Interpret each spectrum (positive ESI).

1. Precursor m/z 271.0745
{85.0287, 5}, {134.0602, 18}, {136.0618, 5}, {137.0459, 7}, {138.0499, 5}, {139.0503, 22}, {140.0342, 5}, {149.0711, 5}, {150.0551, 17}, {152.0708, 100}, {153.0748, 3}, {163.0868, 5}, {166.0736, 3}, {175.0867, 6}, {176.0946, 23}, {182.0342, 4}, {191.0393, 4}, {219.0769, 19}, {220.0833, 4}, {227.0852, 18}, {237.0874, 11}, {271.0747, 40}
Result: [M+H]+ of C11H14N2O4S; best candidate, uncertain: Cc1ncc(CO)c(C2NC(C(=O)O)CS2)c1O. (p = 0.53). RT 0.4 min.
Assigned peaks: 85.0287 C4H5O2+; 134.0602 C8H8NO+; 139.0503 C6H7N2O2+; 140.0342 C6H6NO3+; 149.0711 C8H9N2O+; 150.0551 C8H8NO2+; 152.0708 C8H10NO2+; 163.0868 C9H11N2O+; 175.0867 C10H11N2O+ (CH4O3S lost); 176.0946 C10H12N2O+•; 219.0769 C11H11N2O3+ (H4OS lost); 227.0852 C10H15N2O2S+ (CO2 lost); 237.0874 C11H13N2O4+ (H2S lost); 271.0747 C11H15N2O4S+ precursor
Possible structures for C11H14N2O4S [M+H]+ (probability): Cc1ncc(CO)c(C2NC(C(=O)O)CS2)c1O, p=53%; Cc1ncc(CO)c(C=NC(CS)C(=O)O)c1O (in silico), p=7%; something else, p=40%

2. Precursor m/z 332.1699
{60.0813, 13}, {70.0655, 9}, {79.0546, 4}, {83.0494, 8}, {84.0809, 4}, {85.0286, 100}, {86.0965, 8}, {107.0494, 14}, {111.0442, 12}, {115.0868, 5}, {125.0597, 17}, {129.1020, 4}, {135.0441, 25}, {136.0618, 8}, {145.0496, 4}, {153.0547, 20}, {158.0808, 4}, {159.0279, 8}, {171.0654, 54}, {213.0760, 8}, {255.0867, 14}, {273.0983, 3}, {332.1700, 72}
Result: Tentatively the lipid CAR 8:2;O3 (C15H25NO7, [M+H]+). (p = 0.51). RT 0.4 min.
Assigned peaks: 60.0813 C3H10N+; 70.0655 C4H8N+; 83.0494 C5H7O+; 85.0286 C4H5O2+; 86.0965 C5H12N+; 107.0494 C7H7O+; 111.0442 C6H7O2+; 125.0597 C7H9O2+; 135.0441 C8H7O2+; 153.0547 C8H9O3+; 171.0654 C8H11O4+; 213.0760 C10H13O5+; 255.0867 C12H15O6+ (C3H11NO lost); 332.1700 C15H26NO7+ precursor

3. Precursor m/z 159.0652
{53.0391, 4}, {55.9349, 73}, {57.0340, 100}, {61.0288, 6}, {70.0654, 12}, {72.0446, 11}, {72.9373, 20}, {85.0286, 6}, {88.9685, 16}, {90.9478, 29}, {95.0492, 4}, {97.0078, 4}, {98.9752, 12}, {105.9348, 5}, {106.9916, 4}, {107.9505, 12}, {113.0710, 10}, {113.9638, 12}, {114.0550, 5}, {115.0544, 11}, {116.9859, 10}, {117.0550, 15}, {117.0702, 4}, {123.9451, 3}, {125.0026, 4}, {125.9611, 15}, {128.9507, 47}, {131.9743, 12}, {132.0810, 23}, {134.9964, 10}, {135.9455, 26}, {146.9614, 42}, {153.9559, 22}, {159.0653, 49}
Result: Losses from the precursor: C2H2O to 117.0550. Small ions: 117.0550 C5H9O3+, 113.0710 C5H9N2O+, 85.0286 C4H5O2+, 61.0288 C2H5O2+, 57.0340 C3H5O+. No formula scored well. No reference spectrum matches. RT 0.4 min.

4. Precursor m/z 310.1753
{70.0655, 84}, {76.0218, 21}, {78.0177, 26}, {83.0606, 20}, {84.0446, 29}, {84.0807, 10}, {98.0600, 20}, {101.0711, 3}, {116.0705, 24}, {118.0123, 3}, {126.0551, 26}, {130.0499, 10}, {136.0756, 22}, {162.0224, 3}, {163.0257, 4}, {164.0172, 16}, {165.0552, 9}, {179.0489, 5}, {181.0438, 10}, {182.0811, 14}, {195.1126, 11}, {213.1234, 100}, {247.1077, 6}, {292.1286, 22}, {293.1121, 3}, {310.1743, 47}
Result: Likely Pro-Pro-Pro, O=C(O)C1CCCN1C(=O)C1CCCN1C(=O)C1CCCN1 or a close isomer (C15H23N3O4, [M+H]+). Class: Polypeptides. (p = 0.74). RT 0.5 min.
Assigned peaks: 70.0655 C4H8N+; 78.0177 CH4NO3+; 83.0606 C4H7N2+; 84.0446 C4H6NO+; 84.0807 C5H10N+; 98.0600 C5H8NO+; 116.0705 C5H10NO2+; 126.0551 C6H8NO2+; 130.0499 C5H8NO3+; 136.0756 C8H10NO+; 165.0552 C9H9O3+; 182.0811 C9H12NO3+; 195.1126 C10H15N2O2+; 213.1234 C10H17N2O3+ (C5H7NO lost); 247.1077 C13H15N2O3+ (C2H9NO lost); 310.1743 C15H24N3O4+ precursor
Possible structures for C15H23N3O4 [M+H]+ (probability): Pro-Pro-Pro, O=C(O)C1CCCN1C(=O)C1CCCN1C(=O)C1CCCN1, p=74%; something else, p=26%

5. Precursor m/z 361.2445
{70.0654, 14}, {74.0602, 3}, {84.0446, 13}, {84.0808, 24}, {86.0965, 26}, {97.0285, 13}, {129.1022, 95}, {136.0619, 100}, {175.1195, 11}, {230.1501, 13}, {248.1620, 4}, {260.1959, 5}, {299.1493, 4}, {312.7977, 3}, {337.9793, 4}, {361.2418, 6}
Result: Likely formula C16H32N4O5 ([M+H]+, ion C16H33N4O5+). Class: Polypeptides. A better scan would help confirm this. (p = 0.93). RT 0.5 min.
Assigned peaks: 70.0654 C4H8N+; 84.0446 C4H6NO+; 84.0808 C5H10N+; 86.0965 C5H12N+; 97.0285 C5H5O2+; 129.1022 C6H13N2O+; 175.1195 C6H15N4O2+; 230.1501 C10H20N3O3+; 260.1959 C12H26N3O3+; 361.2418 C16H33N4O5+ precursor
Possible structures for C16H32N4O5 [M+H]+ (probability): Thr-Lys-Leu, CC(C)CC(NC(=O)C(CCCCN)NC(=O)C(N)C(C)O)C(=O)O, p=24%; Thr-Lys-Ile, CCC(C)C(NC(=O)C(CCCCN)NC(=O)C(N)C(C)O)C(=O)O, p=5%; something else, p=71%

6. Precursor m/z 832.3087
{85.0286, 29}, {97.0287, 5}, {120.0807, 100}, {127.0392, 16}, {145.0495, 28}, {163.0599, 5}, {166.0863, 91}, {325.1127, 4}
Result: Best ion formula, uncertain: C33H54NO23+. (p = 0.59). RT 0.5 min.
Assigned peaks: 85.0286 C4H5O2+; 97.0287 C5H5O2+; 120.0807 C8H10N+; 127.0392 C6H7O3+; 145.0495 C6H9O4+; 163.0599 C6H11O5+; 166.0863 C9H12NO2+

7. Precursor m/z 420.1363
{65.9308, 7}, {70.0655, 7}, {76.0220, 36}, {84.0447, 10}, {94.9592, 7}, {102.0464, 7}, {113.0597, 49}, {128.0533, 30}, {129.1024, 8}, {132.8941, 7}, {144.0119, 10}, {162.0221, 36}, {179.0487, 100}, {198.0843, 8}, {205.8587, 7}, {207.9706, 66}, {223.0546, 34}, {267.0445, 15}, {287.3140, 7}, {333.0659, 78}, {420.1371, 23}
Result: Best ion formula, uncertain: C17H23N3NaO8+. Another ion of the same compound would help confirm this. RT 0.5 min.

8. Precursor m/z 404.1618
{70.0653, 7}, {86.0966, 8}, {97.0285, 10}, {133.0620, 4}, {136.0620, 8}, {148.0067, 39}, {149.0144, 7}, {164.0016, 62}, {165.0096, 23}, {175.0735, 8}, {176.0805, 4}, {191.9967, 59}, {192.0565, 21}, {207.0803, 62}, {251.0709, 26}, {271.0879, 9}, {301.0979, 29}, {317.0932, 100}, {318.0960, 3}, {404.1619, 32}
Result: Ranked ion formulas (unconfirmed): C21H27NO5P+ (87% of fragment height); C18H27N3NaO4S+ (95% of fragment height). The first would be C21H26NO5P as [M+H]+. Under C21H27NO5P+: fragment formulas: 317.0932 C17H18O4P+, 301.0979 C17H18O3P+, 207.0803 C15H11O+, 97.0285 C5H5O2+, 86.0966 C5H12N+, 70.0653 C4H8N+. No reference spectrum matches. RT 0.5 min.

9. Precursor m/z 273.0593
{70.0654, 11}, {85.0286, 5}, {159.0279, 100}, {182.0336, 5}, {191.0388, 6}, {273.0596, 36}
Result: Likely formula C10H10N4O4 ([M+Na]+, ion C10H10N4NaO4+). (p = 0.78). RT 0.5 min.
Assigned peaks: 70.0654 C4H8N+; 85.0286 C4H5O2+; 159.0279 C5H4N4NaO+; 182.0336 C8H5N3NaO+ (C2H5NO3 lost); 273.0596 C10H10N4NaO4+ precursor
Possible structures for C10H10N4O4 [M+Na]+ (probability): O=c1[nH]cnc2c1ncn2C1OC(CO)C2OC21, p=9%; O=c1[nH]cnc2c1ncn2C1OC(CO)=CC1O, p=3%; something else, p=88%

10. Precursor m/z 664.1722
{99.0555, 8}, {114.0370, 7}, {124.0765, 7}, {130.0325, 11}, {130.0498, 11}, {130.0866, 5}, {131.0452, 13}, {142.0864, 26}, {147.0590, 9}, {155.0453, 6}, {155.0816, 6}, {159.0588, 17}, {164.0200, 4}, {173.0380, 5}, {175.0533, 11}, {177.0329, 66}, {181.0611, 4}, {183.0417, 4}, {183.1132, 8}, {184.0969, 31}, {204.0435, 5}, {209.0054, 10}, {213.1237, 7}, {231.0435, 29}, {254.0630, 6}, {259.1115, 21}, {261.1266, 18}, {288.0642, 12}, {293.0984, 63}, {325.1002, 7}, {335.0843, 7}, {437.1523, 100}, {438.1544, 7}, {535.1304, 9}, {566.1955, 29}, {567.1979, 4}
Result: Losses from the precursor: H3PO4 to 566.1955. Small ions: 155.0816 C7H11N2O2+, 155.0453 C6H7N2O3+, 142.0864 C7H12NO2+, 130.0866 C6H12NO2+, 130.0498 C5H8NO3+, 124.0765 C7H10NO+, 99.0555 C4H7N2O+. No formula scored well. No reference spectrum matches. RT 0.5 min.

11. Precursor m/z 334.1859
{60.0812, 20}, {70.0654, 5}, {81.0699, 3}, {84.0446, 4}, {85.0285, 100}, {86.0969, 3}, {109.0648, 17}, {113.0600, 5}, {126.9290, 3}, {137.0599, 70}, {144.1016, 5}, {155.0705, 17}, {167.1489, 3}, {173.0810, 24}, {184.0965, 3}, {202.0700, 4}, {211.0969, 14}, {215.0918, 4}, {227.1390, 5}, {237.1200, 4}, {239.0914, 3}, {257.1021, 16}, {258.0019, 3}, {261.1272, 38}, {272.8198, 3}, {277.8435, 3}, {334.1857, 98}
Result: Probably CAR 8:1;O3, C15H27NO7, as [M+H]+. (p = 0.85). RT 0.5 min.
Assigned peaks: 60.0812 C3H10N+; 70.0654 C4H8N+; 85.0285 C4H5O2+; 109.0648 C7H9O+; 113.0600 C6H9O2+; 137.0599 C8H9O2+; 144.1016 C7H14NO2+; 155.0705 C8H11O3+; 173.0810 C8H13O4+; 257.1021 C12H17O6+ (C3H11NO lost); 334.1857 C15H28NO7+ precursor

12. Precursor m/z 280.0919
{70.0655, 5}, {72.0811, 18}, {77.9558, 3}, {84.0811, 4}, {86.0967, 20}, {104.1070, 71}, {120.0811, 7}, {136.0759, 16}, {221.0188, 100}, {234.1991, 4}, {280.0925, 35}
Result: [M+Na]+ of C8H20NO6P, probably Glycero-3-phosphocholine, C[N+](C)(C)CCOP(=O)([O-])OCC(O)CO. Class: Glycerophospholipids. (p = 0.85). RT 0.6 min.
Assigned peaks: 70.0655 C4H8N+; 72.0811 C4H10N+; 86.0967 C5H12N+; 104.1070 C5H14NO+ choline; 120.0811 C8H10N+; 136.0759 C8H10NO+; 221.0188 C5H11NaO6P+ (C3H9N lost); 280.0925 C8H20NNaO6P+ precursor
Possible structures for C8H20NO6P [M+Na]+ (probability): Glycero-3-phosphocholine, C[N+](C)(C)CCOP(=O)([O-])OCC(O)CO, p=85%; beta-glycerylphosphocholine, C[N+](C)(C)CCOP(=O)([O-])OC(CO)CO, p=4%; something else, p=11%

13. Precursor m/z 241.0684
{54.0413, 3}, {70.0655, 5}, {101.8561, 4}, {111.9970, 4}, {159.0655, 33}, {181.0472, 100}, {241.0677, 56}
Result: [M+Na]+ of C9H14O6, probably triacetin, CC(=O)OCC(COC(C)=O)OC(C)=O. (p = 0.89). RT 0.6 min.
Assigned peaks: 159.0655 C7H11O4+ (C2H3NaO2 lost); 181.0472 C7H10NaO4+ (C2H4O2 lost); 241.0677 C9H14NaO6+ precursor
Possible structures for C9H14O6 [M+Na]+ (probability): triacetin, CC(=O)OCC(COC(C)=O)OC(C)=O, p=89%; something else, p=11%

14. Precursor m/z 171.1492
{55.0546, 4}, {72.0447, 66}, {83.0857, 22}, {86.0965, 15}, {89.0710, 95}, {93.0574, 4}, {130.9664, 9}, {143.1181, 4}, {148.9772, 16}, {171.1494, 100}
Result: Likely formula C9H18N2O ([M+H]+, ion C9H19N2O+). (p = 0.89). RT 0.6 min.
Assigned peaks: 55.0546 C4H7+; 72.0447 C3H6NO+ (C6H13N lost); 83.0857 C6H11+ (C3H8N2O lost); 86.0965 C5H12N+ (C4H7NO lost); 89.0710 C3H9N2O+ (C6H10 lost); 171.1494 C9H19N2O+ precursor
Possible structures for C9H18N2O [M+H]+ (probability): 3-Cyclohexyl-1,1-dimethylurea, CN(C)C(=O)NC1CCCCC1, p=28%; something else, p=72%

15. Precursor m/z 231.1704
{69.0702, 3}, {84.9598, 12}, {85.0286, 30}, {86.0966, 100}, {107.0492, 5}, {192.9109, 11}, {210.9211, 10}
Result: Best ion formula, uncertain: C11H23N2O3+. (p = 0.69). RT 0.6 min.
Assigned peaks: 85.0286 C4H5O2+; 86.0966 C5H12N+; 107.0492 C7H7O+
Possible structures for C11H22N2O3 [M+H]+ (probability): Leucylvaline, CC(C)CC(N)C(=O)NC(C(=O)O)C(C)C, p=9%; H-Ile-Val-OH, CCC(C)C(N)C(=O)NC(C(=O)O)C(C)C, p=9%; something else, p=82%

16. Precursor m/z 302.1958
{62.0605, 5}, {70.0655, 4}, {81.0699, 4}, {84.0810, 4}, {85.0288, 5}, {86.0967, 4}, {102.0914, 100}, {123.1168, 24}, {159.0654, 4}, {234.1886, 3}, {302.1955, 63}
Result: [M+H]+ of C15H27NO5; best candidate, uncertain: CC1(C)CC(OC(=O)CCC(=O)O)CC(C)(C)N1CCO. (p = 0.64). RT 0.6 min.
Assigned peaks: 62.0605 C2H8NO+; 70.0655 C4H8N+; 81.0699 C6H9+; 85.0288 C4H5O2+; 102.0914 C5H12NO+; 123.1168 C9H15+; 159.0654 C7H11O4+; 302.1955 C15H28NO5+ precursor
Possible structures for C15H27NO5 [M+H]+ (probability): CC1(C)CC(OC(=O)CCC(=O)O)CC(C)(C)N1CCO, p=64%; CC1(C)CC(O)CC(C)(C)N1CCOC(=O)CCC(=O)O, p=5%; CCON1C(C)(C)CC(OC(=O)CCC(=O)O)CC1(C)C, p=4%; CC(O)N1C(C)(C)CC(OC(=O)CCC(=O)O)CC1(C)C, p=3%; something else, p=24%

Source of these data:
Organism: Mus musculus
MS platform: Q Exactive
Run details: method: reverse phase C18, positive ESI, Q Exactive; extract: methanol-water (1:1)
Study: ABX 3D Mouse Plates 1-16
